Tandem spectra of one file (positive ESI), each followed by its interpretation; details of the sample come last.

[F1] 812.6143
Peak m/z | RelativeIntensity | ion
184.0379 | 10000 | C4H11NO5P+
185.0277 | 261 | 
528.2331 | 679 | 
627.5521 | 917 | C45H71O+
753.5850 | 323 | 
769.6229 | 217 | 
Result: Likely formula C46H86NO8P ([M+H]+, ion C46H87NO8P+). A better scan would help confirm this. (p = 0.83). RT = 21.3 min

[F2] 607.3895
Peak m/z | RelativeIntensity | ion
383.1410 | 413 | C22H24O4P+
439.2035 | 3145 | C26H32O4P+
495.2661 | 10000 | C30H40O4P+
551.3294 | 1923 | C34H48O4P+
Result: Likely formula C38H55O4P ([M+H]+, ion C38H56O4P+). Class: Organic phosphoric acids and derivatives. (p = 0.88). RT = 21.3 min.
Structure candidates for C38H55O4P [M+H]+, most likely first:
  CC(C)(C)c1ccc(OP(=O)(Oc2ccc(C(C)(C)C)cc2C(C)(C)C)Oc2ccc(C(C)(C)C)cc2C(C)(C)C)cc1 (in silico) 0.16
  (2-tert-butylphenyl) bis(2,4-ditert-butylphenyl) phosphate, CC(C)(C)c1ccc(OP(=O)(Oc2ccccc2C(C)(C)C)Oc2ccc(C(C)(C)C)cc2C(C)(C)C)c(C(C)(C)C)c1 0.04
  other 0.80

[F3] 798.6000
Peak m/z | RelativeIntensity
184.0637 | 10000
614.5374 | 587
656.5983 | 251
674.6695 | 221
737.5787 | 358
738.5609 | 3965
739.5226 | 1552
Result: Ion formula probably C45H85NO8P+. A better scan would help confirm this. RT = 21.4 min

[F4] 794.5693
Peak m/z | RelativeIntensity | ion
91.0541 | 588 | C7H7+
93.0697 | 496 | C7H9+
95.0853 | 995 | C7H11+
97.1011 | 388 | 
105.0699 | 489 | C8H9+
107.0855 | 378 | 
109.1012 | 649 | C8H13+
117.0700 | 323 | 
119.0856 | 629 | C9H11+
121.1012 | 602 | C9H13+
123.1171 | 319 | 
124.9999 | 301 | 
131.0857 | 410 | C10H11+
132.1385 | 767 | C7H18NO+
133.1013 | 493 | C10H13+
135.1170 | 556 | C10H15+
145.1013 | 304 | 
147.1170 | 308 | 
184.0736 | 10000 | C5H15NO4P+
203.1799 | 555 | C15H23+
264.2688 | 1908 | C18H34N+
293.2844 | 549 | C20H37O+
330.2804 | 378 | 
365.3056 | 751 | C23H41O3+
367.3212 | 3237 | C23H43O3+
610.5544 | 646 | C41H72NO2+
611.5574 | 464 | 
653.5505 | 7158 | C43H73O4+
Result: Ion formula probably C45H81NO8P+. A better scan would help confirm this. (p = 0.84). RT = 21.4 min

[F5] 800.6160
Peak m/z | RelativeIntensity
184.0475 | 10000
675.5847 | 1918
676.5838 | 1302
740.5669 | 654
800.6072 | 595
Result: Ion formula probably C45H87NO8P+. Much of the strong signal is not assigned to this ion. RT = 21.5 min

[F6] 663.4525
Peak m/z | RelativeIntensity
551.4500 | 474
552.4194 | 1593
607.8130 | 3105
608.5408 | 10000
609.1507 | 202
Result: Ion formula C42H64O4P+; adduct and structure open. A better scan would help confirm this. Much of the strong signal is not assigned to this ion. RT = 21.7 min

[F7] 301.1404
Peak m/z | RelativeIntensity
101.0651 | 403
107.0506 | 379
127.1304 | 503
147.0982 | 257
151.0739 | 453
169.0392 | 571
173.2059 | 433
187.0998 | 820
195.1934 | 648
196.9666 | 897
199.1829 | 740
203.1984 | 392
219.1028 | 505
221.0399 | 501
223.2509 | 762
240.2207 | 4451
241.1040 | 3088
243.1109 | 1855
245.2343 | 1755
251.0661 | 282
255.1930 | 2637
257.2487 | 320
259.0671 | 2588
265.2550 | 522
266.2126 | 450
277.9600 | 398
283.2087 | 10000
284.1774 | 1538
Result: Ion formula C16H22NaO4+; adduct and structure open. This ion alone may not settle the call. Much of the strong signal is not assigned to this ion. RT = 21.8 min

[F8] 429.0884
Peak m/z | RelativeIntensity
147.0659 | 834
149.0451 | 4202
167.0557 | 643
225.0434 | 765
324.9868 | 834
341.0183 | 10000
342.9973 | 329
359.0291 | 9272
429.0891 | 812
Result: Likely siloxane background ion. (p = 0.95). RT = 21.9 min

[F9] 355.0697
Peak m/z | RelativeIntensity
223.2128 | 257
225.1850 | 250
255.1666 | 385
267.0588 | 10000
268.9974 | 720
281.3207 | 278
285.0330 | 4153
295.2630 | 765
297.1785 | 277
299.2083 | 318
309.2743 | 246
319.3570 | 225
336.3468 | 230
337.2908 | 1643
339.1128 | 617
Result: Likely siloxane background ion. A better scan would help confirm this. (p = 0.93). RT = 21.9 min

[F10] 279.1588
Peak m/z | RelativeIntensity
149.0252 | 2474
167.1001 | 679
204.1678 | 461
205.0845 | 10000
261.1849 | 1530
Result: Ion formula probably C16H23O4+. RT = 22.0 min

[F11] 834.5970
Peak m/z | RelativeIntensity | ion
146.9820 | 3899 | C2H5NaO4P+
341.3055 | 882 | C21H41O3+
491.2538 | 433 | C25H41NaO6P+
629.5512 | 1792 | C41H73O4+
651.5322 | 10000 | 
775.5244 | 1626 | C43H77NaO8P+
834.5995 | 502 | precursor
Result: Ion formula probably C46H86NNaO8P+. (p = 0.59). RT = 22.0 min

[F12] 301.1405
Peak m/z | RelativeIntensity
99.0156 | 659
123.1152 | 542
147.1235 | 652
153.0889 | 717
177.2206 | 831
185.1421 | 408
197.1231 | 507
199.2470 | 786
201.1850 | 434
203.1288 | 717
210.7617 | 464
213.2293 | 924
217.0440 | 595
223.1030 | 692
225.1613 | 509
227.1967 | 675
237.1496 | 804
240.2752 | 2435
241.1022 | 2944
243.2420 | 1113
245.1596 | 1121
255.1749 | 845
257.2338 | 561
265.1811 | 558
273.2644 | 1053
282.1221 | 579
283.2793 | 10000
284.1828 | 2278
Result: Ion formula C16H22NaO4+; adduct and structure open. This ion alone may not settle the call. Much of the strong signal is not assigned to this ion. RT = 22.1 min

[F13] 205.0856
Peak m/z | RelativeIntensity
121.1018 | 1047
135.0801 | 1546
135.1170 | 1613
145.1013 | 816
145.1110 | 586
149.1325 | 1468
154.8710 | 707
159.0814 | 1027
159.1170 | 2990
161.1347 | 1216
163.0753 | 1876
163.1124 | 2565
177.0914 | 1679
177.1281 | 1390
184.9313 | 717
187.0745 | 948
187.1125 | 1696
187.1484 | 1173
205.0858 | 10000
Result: Ion formula probably C12H13O3+. Possibly formed in the source. RT = 22.1 min

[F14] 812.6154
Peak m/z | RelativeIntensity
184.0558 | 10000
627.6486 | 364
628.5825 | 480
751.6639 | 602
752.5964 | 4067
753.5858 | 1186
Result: Ion formula probably C46H87NO8P+. A better scan would help confirm this. Much of the strong signal is not assigned to this ion. RT = 22.1 min

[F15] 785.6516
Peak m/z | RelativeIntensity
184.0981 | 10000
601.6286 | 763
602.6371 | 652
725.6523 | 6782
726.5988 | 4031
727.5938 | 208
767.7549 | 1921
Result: Ion formula probably C45H90N2O6P+. A better scan would help confirm this. RT = 22.1 min

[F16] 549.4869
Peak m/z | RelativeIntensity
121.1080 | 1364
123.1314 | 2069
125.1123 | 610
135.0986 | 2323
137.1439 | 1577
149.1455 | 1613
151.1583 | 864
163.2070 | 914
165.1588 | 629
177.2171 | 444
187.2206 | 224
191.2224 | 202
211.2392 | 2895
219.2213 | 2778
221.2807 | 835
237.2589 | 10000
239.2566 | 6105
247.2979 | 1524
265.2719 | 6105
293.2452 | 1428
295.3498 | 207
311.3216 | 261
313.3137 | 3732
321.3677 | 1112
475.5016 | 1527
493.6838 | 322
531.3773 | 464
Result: Ion formula probably C35H65O4+. RT = 22.2 min

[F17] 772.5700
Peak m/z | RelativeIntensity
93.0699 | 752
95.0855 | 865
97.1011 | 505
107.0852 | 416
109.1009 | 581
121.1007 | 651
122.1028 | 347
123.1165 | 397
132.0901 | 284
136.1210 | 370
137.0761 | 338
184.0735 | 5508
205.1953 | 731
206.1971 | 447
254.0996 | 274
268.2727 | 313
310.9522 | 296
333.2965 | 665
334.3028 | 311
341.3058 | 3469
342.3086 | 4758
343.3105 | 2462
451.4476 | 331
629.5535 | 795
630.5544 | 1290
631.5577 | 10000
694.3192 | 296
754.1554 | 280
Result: Low-mass fragments fit 121.1007 C9H13+, 109.1009 C8H13+, 97.1011 C7H13+, 95.0855 C7H11+, 93.0699 C7H9+. No confident formula. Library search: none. RT = 22.3 min

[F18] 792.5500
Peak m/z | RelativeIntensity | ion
120.9661 | 1315 | 
164.0085 | 3860 | C2H8NNaO4P+
184.0736 | 4814 | 
185.0771 | 1821 | 
186.0779 | 1426 | 
187.0813 | 240 | 
341.3054 | 565 | C21H41O3+
443.2534 | 201 | 
465.2375 | 364 | 
629.5512 | 2190 | C41H73O4+
651.5324 | 10000 | C41H72NaO4+
669.5432 | 314 | 
749.5095 | 3228 | C41H75NaO8P+
792.5509 | 1484 | precursor
Result: Ion formula probably C43H80NNaO8P+. Class: Glycerophospholipids. (p = 0.82). RT = 22.3 min

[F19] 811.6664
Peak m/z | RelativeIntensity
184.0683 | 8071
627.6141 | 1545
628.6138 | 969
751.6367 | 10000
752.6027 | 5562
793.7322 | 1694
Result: Likely the lipid SM 42:3;O2 (C47H91N2O6P, [M+H]+). RT = 22.3 min

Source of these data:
Source: Homo sapiens
Mass spectrometer: LTQ Orbitrap Velos
Treatment: Ebola virus infection
Material: hepatocarcinoma cell line cells
Method: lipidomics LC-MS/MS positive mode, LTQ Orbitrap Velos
Time: 8 h
Extract: chloroform/methanol lipid phase (MPLEx)
Data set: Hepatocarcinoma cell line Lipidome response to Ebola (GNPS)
Tags: omics, lipidomics, Ebola
